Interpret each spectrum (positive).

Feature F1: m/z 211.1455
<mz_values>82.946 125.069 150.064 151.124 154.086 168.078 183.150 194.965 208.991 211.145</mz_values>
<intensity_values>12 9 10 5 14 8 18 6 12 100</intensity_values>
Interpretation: Ion formula C11H19N2O2+; adduct and structure open. A better scan would help confirm this. Retention time: 553 s.

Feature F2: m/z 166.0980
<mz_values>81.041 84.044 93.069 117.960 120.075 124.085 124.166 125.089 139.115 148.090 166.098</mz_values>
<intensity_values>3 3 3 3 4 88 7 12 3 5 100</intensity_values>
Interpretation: C8H12N3O+; most likely C8H11N3O as [M+H]+. No structure assigned. A better scan would help confirm this. Confidence 0.92. Retention time: 561 s.
Ranked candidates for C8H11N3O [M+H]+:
N-(2,5-dimethylpyrimidin-4-yl)acetamide, CC(=O)Nc1nc(C)ncc1C (in silico): 0.07
CC(=O)Nc1cnc(C)nc1C (in silico): 0.06
1-(4,6-dimethyl-1,3,5-triazin-2-yl)propan-2-one, CC(=O)Cc1nc(C)nc(C)n1: 0.03
none of these: 0.84
Fragment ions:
124.085 = C6H10N3+ loss of C2H2O
166.098 = precursor

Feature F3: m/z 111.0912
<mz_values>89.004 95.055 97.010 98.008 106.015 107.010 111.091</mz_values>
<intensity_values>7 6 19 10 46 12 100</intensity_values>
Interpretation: Ion formula probably C6H11N2+. Retention time: 589 s.

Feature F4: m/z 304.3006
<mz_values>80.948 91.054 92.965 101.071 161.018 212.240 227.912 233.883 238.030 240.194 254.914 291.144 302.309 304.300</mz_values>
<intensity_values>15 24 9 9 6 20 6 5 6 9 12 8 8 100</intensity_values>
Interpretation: [M]+ of C21H38N; a weak lead is Benzododecinium, CCCCCCCCCCCC[N+](C)(C)Cc1ccccc1 or something close to it. Retention time: 586 s.

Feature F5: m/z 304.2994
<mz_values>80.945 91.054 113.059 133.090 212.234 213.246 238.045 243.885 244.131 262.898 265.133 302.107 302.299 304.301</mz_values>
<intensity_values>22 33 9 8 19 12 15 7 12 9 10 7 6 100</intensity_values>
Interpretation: [M]+ of C21H38N: Benzododecinium, CCCCCCCCCCCC[N+](C)(C)Cc1ccccc1, or an isomer much like it. Retention time: 569 s.

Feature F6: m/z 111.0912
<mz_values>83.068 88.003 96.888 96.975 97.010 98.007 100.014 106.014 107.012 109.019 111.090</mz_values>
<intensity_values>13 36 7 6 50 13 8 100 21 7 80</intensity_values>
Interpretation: Ion formula probably C6H11N2+. A better scan would help confirm this. Some main peaks are unassigned, so the spectrum may be mixed. Retention time: 573 s.

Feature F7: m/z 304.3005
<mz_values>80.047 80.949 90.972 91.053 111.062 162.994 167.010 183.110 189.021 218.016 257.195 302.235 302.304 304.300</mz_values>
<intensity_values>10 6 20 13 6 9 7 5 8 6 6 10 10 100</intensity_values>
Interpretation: Ion formula probably C21H38N+. A better scan would help confirm this. Retention time: 590 s.

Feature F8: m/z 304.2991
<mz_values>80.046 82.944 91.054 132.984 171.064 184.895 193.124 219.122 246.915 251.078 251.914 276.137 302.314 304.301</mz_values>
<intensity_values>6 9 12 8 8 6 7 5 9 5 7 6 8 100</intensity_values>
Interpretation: Ion formula C21H38N+; adduct and structure open. A better scan would help confirm this. Retention time: 581 s.

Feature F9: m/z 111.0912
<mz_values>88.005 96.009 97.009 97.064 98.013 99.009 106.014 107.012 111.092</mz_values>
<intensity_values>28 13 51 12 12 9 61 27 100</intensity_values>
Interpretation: Ion formula probably C6H11N2+. Some main peaks are unassigned, so the spectrum may be mixed. Retention time: 577 s.

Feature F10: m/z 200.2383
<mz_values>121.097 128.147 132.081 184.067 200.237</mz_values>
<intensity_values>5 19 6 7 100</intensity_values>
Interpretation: Ion formula C13H30N+; adduct and structure open. A better scan would help confirm this. Retention time: 552 s.

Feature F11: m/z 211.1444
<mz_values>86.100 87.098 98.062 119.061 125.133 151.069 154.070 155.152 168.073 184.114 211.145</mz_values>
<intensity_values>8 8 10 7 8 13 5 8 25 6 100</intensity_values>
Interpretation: Ion formula probably C11H19N2O2+. A better scan would help confirm this. Retention time: 548 s.

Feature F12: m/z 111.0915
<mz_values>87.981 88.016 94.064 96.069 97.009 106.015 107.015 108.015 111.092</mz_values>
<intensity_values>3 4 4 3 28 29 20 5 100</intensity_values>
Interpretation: Ion formula probably C6H11N2+. A better scan would help confirm this. Retention time: 589 s.

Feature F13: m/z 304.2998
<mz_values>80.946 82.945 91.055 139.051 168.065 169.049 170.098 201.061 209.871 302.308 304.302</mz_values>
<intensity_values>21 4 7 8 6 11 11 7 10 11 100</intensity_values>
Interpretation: Ion formula probably C21H38N+. A better scan would help confirm this. Retention time: 548 s.

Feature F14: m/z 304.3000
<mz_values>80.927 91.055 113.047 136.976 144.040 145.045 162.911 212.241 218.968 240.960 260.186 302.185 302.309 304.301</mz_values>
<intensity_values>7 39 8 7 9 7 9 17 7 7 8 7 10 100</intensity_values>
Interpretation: Ion formula probably C21H38N+. Retention time: 589 s.

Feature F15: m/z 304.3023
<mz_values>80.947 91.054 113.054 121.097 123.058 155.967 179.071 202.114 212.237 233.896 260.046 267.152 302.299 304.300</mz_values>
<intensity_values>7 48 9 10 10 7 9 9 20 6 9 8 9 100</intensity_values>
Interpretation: [M]+ of C21H38N; a weak lead is Benzododecinium, CCCCCCCCCCCC[N+](C)(C)Cc1ccccc1 or something close to it. Retention time: 568 s.

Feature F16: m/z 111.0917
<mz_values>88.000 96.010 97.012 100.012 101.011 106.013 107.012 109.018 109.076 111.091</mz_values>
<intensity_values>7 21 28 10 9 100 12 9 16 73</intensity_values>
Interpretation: Ion formula probably C6H11N2+. Retention time: 575 s.

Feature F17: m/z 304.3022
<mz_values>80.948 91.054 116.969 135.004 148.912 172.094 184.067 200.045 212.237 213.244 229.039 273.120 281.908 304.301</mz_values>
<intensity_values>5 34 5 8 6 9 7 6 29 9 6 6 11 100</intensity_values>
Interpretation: [M]+ of C21H38N: Benzododecinium, CCCCCCCCCCCC[N+](C)(C)Cc1ccccc1, or an isomer much like it. Retention time: 582 s.

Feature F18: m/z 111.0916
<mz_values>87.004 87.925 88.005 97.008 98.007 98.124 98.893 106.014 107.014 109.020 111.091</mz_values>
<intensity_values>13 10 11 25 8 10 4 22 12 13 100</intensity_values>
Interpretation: Ion formula probably C6H11N2+. A better scan would help confirm this. Retention time: 585 s.

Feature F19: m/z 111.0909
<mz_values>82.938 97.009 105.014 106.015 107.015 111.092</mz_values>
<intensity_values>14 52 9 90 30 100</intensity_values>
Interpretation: Ion formula probably C6H11N2+. Some main peaks are unassigned, so the spectrum may be mixed. Retention time: 583 s.

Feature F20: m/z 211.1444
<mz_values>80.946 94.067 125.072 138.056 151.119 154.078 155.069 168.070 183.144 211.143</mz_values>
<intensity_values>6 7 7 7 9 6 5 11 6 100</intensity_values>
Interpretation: Ion formula probably C11H19N2O2+. Retention time: 547 s.

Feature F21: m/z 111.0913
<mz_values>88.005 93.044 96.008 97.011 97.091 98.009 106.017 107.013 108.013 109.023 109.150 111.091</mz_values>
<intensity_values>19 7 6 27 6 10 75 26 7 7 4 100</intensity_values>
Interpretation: Ion formula probably C6H11N2+. A better scan would help confirm this. Retention time: 580 s.

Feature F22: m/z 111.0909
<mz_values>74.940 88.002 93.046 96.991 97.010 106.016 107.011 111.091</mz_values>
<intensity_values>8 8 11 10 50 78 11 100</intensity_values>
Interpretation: Ion formula probably C6H11N2+. Retention time: 568 s.

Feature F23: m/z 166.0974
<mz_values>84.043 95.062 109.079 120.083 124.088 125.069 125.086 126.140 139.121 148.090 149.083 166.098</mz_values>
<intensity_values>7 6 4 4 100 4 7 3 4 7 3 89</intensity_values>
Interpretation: C8H12N3O+; most likely C8H11N3O as [M+H]+. No structure assigned. A better scan would help confirm this. Confidence 0.93. Retention time: 560 s.
Ranked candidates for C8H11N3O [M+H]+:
CC(=O)Nc1cnc(C)nc1C (in silico): 0.07
N-(2,5-dimethylpyrimidin-4-yl)acetamide, CC(=O)Nc1nc(C)ncc1C (in silico): 0.06
N-(4,6-dimethylpyrimidin-2-yl)acetamide, CC(=O)Nc1nc(C)cc(C)n1: 0.05
1-(4,6-dimethyl-1,3,5-triazin-2-yl)propan-2-one, CC(=O)Cc1nc(C)nc(C)n1: 0.05
none of these: 0.77
Fragment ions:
84.043 = C4H6NO+ loss of C4H6N2
124.088 = C6H10N3+ loss of C2H2O
166.098 = precursor

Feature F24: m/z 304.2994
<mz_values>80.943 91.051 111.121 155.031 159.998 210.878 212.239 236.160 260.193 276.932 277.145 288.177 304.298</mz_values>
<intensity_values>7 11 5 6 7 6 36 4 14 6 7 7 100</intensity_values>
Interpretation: Ion formula probably C21H38N+. Retention time: 554 s.

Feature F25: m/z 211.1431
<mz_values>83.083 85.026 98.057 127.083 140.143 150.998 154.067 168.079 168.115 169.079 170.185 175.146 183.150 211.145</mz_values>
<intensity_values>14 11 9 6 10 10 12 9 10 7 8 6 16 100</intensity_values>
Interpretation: Ion formula C11H19N2O2+; adduct and structure open. A better scan would help confirm this. Retention time: 558 s.

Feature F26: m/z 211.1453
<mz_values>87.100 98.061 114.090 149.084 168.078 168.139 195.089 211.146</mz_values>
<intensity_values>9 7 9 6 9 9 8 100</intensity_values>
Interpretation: Ion formula C11H19N2O2+; adduct and structure open. Likely class: Carboxylic acids and derivatives. A better scan would help confirm this. Confidence 0.92. Retention time: 553 s.
Ranked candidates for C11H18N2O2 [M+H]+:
Cyclo(proline-leucine), CC(C)CC1NC(=O)C2CCCN2C1=O: 0.13
none of these: 0.87
Fragment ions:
98.061 = C5H8NO+
114.090 = C6H12NO+ loss of C5H7NO
168.139 = C10H18NO+ loss of HNCO
211.146 = precursor

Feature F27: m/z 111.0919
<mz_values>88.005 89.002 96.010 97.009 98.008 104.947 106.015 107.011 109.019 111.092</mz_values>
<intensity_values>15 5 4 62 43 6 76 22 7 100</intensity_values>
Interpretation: Ion formula probably C6H11N2+. A better scan would help confirm this. Some main peaks are unassigned, so the spectrum may be mixed. Retention time: 564 s.

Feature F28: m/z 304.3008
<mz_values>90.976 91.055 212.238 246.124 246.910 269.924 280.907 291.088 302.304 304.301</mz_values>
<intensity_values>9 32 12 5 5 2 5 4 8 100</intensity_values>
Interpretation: [M]+ of C21H38N; probably Benzododecinium, CCCCCCCCCCCC[N+](C)(C)Cc1ccccc1 or a near isomer. A better scan would help confirm this. Confidence 0.89. Retention time: 580 s.
Ranked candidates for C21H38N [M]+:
Benzododecinium, CCCCCCCCCCCC[N+](C)(C)Cc1ccccc1: 0.36
none of these: 0.64
Fragment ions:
91.055 = C7H7+
212.238 = C14H30N+ loss of C7H8
304.301 = precursor

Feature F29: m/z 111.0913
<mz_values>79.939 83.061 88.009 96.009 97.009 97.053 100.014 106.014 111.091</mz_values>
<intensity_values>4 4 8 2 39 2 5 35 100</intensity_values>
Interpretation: Ion formula probably C6H11N2+. A better scan would help confirm this. Retention time: 586 s.

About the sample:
Acquired on: maXis 4G
Run type: blank
Study: AMG Bloom Attack
Tags: bacteria, cultures, bloom
